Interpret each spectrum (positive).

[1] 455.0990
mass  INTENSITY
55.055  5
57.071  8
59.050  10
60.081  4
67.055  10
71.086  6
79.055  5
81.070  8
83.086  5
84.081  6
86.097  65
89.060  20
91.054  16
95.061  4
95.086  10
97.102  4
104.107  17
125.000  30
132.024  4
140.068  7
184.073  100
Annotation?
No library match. No formula scored well. Small ions: 104.107 C5H14NO+, 95.086 C7H11+, 91.054 C7H7+, 89.060 C4H9O2+, 86.097 C5H12N+, 84.081 C5H10N+, 83.086 C6H11+, 81.070 C6H9+, 71.086 C5H11+, 67.055 C5H7+, 59.050 C3H7O+, 57.071 C4H9+, 55.055 C4H7+. Commonly read as 104.107 (choline), 91.054 (benzyl or tropylium), 89.060 (polyethylene glycol unit), though other structures fit. Observed at 354 s.

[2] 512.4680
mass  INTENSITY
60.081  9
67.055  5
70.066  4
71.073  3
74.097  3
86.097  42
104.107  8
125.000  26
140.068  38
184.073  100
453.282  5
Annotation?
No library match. No formula scored well. Small ions: 104.107 C5H14NO+, 86.097 C5H12N+, 60.081 C3H10N+. Observed at 354 s.

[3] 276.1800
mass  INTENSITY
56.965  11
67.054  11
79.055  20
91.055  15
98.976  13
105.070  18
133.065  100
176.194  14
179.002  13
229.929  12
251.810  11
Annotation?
Ion formula probably C13H26NO5+. A better scan would help confirm this. Observed at 353 s.
Assigned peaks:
133.065: C9H9O+
105.070: C8H9+
91.055: C7H7+
79.055: C6H7+
67.054: C5H7+

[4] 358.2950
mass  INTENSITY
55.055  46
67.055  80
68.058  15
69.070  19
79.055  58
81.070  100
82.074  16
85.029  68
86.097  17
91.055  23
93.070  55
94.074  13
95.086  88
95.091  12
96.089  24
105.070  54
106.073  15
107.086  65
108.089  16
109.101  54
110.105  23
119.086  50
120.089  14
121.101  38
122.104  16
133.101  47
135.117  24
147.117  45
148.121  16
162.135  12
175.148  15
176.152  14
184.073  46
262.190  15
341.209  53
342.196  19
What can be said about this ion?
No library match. Ranked ion formulas (unconfirmed): C20H40NO4+ 0.64. Assuming C20H40NO4+: fragment formulas: 175.148 C13H19+, 147.117 C11H15+, 135.117 C10H15+, 133.101 C10H13+, 121.101 C9H13+, 119.086 C9H11+, 109.101 C8H13+, 107.086 C8H11+, 105.070 C8H9+, 95.086 C7H11+, 93.070 C7H9+, 91.055 C7H7+, 86.097 C5H12N+, 85.029 C4H5O2+, 81.070 C6H9+, 79.055 C6H7+, 69.070 C5H9+, 67.055 C5H7+, 55.055 C4H7+. Observed at 355 s.

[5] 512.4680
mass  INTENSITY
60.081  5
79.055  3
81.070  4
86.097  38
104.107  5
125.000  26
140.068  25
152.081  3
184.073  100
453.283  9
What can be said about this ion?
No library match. No formula scored well. Small ions: 104.107 C5H14NO+, 86.097 C5H12N+, 60.081 C3H10N+. Observed at 355 s.

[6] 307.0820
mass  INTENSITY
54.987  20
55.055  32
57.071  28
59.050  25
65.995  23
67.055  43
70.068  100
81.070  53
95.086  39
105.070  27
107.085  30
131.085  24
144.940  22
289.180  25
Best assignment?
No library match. No formula scored well. Small ions: 95.086 C7H11+, 81.070 C6H9+, 67.055 C5H7+, 59.050 C3H7O+, 57.071 C4H9+, 55.055 C4H7+. Observed at 354 s.

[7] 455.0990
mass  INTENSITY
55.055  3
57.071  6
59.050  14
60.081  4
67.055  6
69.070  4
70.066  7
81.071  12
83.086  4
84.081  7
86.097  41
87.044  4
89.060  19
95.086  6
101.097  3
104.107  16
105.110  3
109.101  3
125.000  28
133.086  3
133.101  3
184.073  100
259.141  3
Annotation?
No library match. No formula scored well. Small ions: 104.107 C5H14NO+, 95.086 C7H11+, 89.060 C4H9O2+, 86.097 C5H12N+, 84.081 C5H10N+, 81.071 C6H9+, 70.066 C4H8N+, 67.055 C5H7+, 59.050 C3H7O+, 57.071 C4H9+. Commonly read as 104.107 (choline), 89.060 (polyethylene glycol unit), though other structures fit. Observed at 356 s.

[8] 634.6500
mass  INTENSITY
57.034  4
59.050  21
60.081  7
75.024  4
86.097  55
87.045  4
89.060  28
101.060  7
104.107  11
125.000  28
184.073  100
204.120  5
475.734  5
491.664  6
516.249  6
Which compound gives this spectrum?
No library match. No formula scored well. Small ions: 104.107 C5H14NO+, 89.060 C4H9O2+, 86.097 C5H12N+, 60.081 C3H10N+, 59.050 C3H7O+. Commonly read as 89.060 (polyethylene glycol unit), though other structures fit. Observed at 356 s.

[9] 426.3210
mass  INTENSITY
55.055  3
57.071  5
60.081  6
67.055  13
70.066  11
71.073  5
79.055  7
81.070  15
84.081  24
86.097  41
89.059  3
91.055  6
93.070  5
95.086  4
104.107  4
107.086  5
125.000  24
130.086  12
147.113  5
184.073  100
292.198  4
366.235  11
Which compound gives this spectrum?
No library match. No formula scored well. Small ions: 107.086 C8H11+, 91.055 C7H7+, 86.097 C5H12N+, 84.081 C5H10N+, 81.070 C6H9+, 79.055 C6H7+, 70.066 C4H8N+, 67.055 C5H7+, 60.081 C3H10N+. Commonly read as 84.081 (lysine or pipecolate immonium), though other structures fit. Observed at 356 s.

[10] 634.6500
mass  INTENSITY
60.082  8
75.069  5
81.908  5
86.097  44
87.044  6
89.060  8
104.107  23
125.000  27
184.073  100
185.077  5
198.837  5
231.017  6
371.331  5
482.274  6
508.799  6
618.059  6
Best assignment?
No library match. No formula scored well. Small ions: 104.107 C5H14NO+, 89.060 C4H9O2+, 87.044 C4H7O2+, 86.097 C5H12N+, 60.082 C3H10N+. Commonly read as 104.107 (choline), though other structures fit. Observed at 354 s.

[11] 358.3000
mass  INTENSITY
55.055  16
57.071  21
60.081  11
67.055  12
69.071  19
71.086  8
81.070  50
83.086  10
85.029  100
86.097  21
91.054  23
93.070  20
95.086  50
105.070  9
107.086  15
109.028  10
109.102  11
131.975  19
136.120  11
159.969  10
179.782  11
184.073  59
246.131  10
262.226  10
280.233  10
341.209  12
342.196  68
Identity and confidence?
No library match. No formula scored well. Small ions: 109.102 C8H13+, 107.086 C8H11+, 95.086 C7H11+, 93.070 C7H9+, 91.054 C7H7+, 86.097 C5H12N+, 85.029 C4H5O2+, 83.086 C6H11+, 81.070 C6H9+, 71.086 C5H11+, 69.071 C5H9+, 67.055 C5H7+, 60.081 C3H10N+, 57.071 C4H9+, 55.055 C4H7+. Commonly read as 91.054 (benzyl or tropylium), 85.029 (the acylcarnitine marker), though other structures fit. Observed at 354 s.

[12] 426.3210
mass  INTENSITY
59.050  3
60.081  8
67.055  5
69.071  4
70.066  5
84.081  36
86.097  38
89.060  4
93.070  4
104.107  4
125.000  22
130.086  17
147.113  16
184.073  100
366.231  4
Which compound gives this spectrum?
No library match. No formula scored well. Small ions: 147.113 C6H15N2O2+, 86.097 C5H12N+, 84.081 C5H10N+, 60.081 C3H10N+. Commonly read as 84.081 (lysine or pipecolate immonium), though other structures fit. Observed at 355 s.

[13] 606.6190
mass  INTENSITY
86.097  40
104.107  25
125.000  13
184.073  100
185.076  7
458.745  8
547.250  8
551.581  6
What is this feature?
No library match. No formula scored well. Small ions: 104.107 C5H14NO+, 86.097 C5H12N+. Commonly read as 104.107 (choline), though other structures fit. Observed at 355 s.

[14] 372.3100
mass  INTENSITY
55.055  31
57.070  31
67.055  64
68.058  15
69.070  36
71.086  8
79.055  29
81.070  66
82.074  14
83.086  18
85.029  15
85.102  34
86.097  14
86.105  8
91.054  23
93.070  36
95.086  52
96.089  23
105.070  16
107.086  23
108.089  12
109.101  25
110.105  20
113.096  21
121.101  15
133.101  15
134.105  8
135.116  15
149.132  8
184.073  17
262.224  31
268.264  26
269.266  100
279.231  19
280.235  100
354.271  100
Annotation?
Ion formula probably C21H42NO4+. Likely class: Fatty Acyls. A better scan would help confirm this. Observed at 353 s.
Assigned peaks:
279.231: C18H31O2+ (loss of C3H11NO2)
268.264: C17H34NO+
149.132: C11H17+
135.116: C10H15+
133.101: C10H13+
121.101: C9H13+
113.096: C7H13O+
109.101: C8H13+
107.086: C8H11+
105.070: C8H9+
95.086: C7H11+
93.070: C7H9+
91.054: C7H7+
86.097: C5H12N+
85.102: C6H13+
85.029: C4H5O2+
83.086: C6H11+
81.070: C6H9+
79.055: C6H7+
71.086: C5H11+
69.070: C5H9+
67.055: C5H7+
57.070: C4H9+
55.055: C4H7+

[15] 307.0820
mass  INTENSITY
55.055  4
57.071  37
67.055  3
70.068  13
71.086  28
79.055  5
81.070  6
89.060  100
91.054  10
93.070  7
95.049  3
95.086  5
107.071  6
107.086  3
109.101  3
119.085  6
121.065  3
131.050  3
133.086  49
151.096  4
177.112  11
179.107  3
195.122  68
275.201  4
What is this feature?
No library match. Ranked ion formulas (unconfirmed): C12H19O7S+ 0.14. Small ions: 107.071 C4H11O3+, 93.070 C7H9+, 91.054 C7H7+, 89.060 C4H9O2+, 81.070 C6H9+, 71.086 C5H11+, 57.071 C4H9+. Commonly read as 89.060 (polyethylene glycol unit), though other structures fit. Observed at 356 s.

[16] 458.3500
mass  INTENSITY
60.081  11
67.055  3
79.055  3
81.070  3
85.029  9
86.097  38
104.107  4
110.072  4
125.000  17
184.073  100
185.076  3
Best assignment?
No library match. No formula scored well. Small ions: 86.097 C5H12N+, 85.029 C4H5O2+, 60.081 C3H10N+. Observed at 354 s.

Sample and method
Sample origin: Papio
MS platform: Q Exactive
Preparation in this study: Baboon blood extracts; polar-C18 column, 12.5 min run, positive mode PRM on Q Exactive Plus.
Material: blood
Method: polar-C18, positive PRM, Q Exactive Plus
Project: Massive UTEP BB Pos PRM 04192019
